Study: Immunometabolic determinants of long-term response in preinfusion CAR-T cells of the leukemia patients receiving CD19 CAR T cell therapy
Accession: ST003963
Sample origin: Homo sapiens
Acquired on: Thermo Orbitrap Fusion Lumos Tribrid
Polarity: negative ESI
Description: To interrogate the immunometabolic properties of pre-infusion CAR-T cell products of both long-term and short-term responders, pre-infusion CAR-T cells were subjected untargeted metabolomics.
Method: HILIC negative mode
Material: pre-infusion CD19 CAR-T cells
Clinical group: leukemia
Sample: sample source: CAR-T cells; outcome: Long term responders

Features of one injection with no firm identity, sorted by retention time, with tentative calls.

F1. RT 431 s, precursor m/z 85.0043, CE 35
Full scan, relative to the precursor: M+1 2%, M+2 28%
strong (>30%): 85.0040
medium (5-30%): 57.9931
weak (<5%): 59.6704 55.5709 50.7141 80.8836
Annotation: C2HN2O2-; most likely C2H2N2O2 as [M-H]-. No structure assigned.

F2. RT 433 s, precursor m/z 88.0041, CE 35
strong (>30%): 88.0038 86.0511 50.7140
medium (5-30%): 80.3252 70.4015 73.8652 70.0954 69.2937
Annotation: Ion formula C2H2NO3-; adduct and structure open. This scan alone may not settle the call. Much of the strong signal is not assigned to this ion.

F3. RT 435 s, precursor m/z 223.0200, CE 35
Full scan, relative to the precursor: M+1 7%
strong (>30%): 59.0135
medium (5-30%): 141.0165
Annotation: Reads as salt cluster ion (C6H9O6Na2-).

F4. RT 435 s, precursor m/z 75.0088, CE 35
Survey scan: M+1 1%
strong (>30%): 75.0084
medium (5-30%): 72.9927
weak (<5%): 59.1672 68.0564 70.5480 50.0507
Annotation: C2H3O3-; most likely C2H4O3 as [M-H]-. No structure assigned.

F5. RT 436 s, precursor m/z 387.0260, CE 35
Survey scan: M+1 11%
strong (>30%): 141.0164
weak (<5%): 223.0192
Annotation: Reads as salt cluster ion (C10H15O10Na4-).

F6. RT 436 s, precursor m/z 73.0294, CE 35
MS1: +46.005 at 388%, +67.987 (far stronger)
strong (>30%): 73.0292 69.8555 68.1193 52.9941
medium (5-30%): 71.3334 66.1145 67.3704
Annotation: Ion formula C3H5O2-; adduct and structure open. Another ion of the same compound would help confirm this.

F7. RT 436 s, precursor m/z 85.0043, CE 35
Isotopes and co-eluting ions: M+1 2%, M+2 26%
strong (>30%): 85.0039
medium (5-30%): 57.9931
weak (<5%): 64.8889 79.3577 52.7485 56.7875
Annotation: Ion formula C2HN2O2-; adduct and structure open. This scan alone may not settle the call.

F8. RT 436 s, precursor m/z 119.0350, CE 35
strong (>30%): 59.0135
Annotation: Ion formula C4H7O4-; adduct and structure open. This scan alone may not settle the call. The spectrum may be mixed.
Peak assignments: 59.0135: C2H3O2-

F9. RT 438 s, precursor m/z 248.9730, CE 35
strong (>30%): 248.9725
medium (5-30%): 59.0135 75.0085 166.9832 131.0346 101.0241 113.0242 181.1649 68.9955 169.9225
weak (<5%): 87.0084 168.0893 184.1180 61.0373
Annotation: Tentative composition C9H7Cl2O4-.
Peak assignments: 59.0135: C2H3O2-; 75.0085: C2H3O3-; 87.0084: C3H3O3-; 101.0241: C4H5O3-; 113.0242: C5H5O3-; 131.0346: C5H7O4-; 248.9725: C9H7Cl2O4- precursor

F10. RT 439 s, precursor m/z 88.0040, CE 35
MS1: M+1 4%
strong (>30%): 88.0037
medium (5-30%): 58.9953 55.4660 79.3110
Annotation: Ion formula C2H2NO3-; adduct and structure open. This scan alone may not settle the call.

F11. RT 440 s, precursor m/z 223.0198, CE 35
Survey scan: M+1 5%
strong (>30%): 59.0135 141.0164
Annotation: Reads as salt cluster ion (C6H9O6Na2-).

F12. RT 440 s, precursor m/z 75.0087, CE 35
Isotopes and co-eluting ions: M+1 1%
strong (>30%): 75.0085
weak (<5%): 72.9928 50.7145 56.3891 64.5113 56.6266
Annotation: Ion formula C2H3O3-; adduct and structure open. This scan alone may not settle the call.

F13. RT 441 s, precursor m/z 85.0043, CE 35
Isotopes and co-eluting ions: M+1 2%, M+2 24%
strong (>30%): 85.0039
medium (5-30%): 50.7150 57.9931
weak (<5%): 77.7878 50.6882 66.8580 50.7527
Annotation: Ion formula C2HN2O2-; adduct and structure open. This scan alone may not settle the call.

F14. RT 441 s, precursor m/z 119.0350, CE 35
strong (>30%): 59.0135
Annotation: Ion formula C4H7O4-; adduct and structure open. This scan alone may not settle the call. The spectrum may be mixed.
Peak assignments: 59.0135: C2H3O2-

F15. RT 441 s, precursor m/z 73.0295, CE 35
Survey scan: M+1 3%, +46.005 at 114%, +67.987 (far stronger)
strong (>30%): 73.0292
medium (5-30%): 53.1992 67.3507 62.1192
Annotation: Ion formula C3H5O2-; adduct and structure open. This scan alone may not settle the call.

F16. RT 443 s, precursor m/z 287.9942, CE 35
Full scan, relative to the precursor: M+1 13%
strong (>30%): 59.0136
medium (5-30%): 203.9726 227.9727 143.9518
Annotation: Fragments with one fitting formula: 59.0136 C2H3O2-. Candidate ion formulas, none certain: C8H8N3O5P2-, score 0.35.

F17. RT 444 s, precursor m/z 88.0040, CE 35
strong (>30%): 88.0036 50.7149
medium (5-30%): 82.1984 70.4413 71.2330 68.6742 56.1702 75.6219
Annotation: Ion formula C2H2NO3-; adduct and structure open. This scan alone may not settle the call. Much of the strong signal is not assigned to this ion.

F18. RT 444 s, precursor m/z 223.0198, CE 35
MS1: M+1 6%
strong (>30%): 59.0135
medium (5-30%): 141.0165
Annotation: Reads as salt cluster ion (C6H9O6Na2-).

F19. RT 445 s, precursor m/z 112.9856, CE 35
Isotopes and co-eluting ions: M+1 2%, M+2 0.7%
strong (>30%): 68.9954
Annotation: Likely Trifluoroacetic acid, O=C(O)C(F)(F)F (C2HF3O2, [M-H]-). This scan alone may not settle the call.
Peak assignments: 68.9954: CF3-
Ranked candidates for C2HF3O2 [M-H]-: Trifluoroacetic acid, O=C(O)C(F)(F)F: 0.77; other: 0.23
